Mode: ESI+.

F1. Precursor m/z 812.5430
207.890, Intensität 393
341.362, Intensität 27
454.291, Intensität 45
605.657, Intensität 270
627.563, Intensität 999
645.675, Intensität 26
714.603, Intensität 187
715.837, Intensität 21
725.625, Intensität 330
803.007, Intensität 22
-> Tentative composition C44H79NO10P+. Much of the strong signal is not assigned to this ion. Retention time: 13.7 min.

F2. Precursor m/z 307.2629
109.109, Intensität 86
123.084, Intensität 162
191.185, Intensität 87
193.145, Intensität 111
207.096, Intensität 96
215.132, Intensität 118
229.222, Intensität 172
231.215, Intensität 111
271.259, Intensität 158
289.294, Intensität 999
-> The ion is C20H35O2+. This scan alone may not settle the call. Much of the strong signal is not assigned to this ion. Retention time: 12.8 min.

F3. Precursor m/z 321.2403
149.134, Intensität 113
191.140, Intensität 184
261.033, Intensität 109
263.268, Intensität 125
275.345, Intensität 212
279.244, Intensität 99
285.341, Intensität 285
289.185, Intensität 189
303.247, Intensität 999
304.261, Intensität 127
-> Tentative composition C18H34NaO3+. This ion alone may not settle the call. Much of the strong signal is not assigned to this ion. Retention time: 13.7 min.

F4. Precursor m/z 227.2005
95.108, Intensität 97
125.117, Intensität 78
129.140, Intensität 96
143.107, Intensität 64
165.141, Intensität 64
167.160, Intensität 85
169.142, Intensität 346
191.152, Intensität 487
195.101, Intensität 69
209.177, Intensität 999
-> Tentative composition C14H27O2+. Much of the strong signal is not assigned to this ion. Retention time: 16.2 min.

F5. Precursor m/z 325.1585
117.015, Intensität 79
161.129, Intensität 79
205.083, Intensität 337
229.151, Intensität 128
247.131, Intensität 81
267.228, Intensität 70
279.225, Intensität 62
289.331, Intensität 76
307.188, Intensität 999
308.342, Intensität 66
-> The ion is C24H21O+. This scan alone may not settle the call. Much of the strong signal is not assigned to this ion. Retention time: 13.6 min.

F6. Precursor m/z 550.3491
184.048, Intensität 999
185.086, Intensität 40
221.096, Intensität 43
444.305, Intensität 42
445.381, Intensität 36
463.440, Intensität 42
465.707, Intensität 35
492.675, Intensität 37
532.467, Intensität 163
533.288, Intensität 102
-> Tentative composition C27H53NO8P+. This scan alone may not settle the call. Much of the strong signal is not assigned to this ion. Retention time: 20.1 min.

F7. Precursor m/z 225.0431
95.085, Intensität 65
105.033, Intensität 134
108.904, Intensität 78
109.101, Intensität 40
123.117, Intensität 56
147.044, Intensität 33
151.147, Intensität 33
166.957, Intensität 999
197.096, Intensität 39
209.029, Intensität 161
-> Not annotated. Retention time: 15.8 min.

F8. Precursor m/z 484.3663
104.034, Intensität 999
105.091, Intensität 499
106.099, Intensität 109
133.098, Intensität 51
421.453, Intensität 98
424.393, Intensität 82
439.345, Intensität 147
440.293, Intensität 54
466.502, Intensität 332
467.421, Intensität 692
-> Losses from the precursor: CH3NO to 439.345. Low-mass fragments fit 105.091 C5H13O2+, 104.034 C3H6NO3+. Retention time: 21.1 min.

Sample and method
Organism or sample type: Homo sapiens
Acquired on: LTQ Orbitrap Velos
Preparation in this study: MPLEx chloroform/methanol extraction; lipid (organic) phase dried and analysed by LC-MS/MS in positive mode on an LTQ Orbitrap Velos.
Treatment: MERS-CoV delta4b mutant infection
Time: 0 hours
Method: lipidomics, positive mode
Material: Calu-3 2B4 cells
Project: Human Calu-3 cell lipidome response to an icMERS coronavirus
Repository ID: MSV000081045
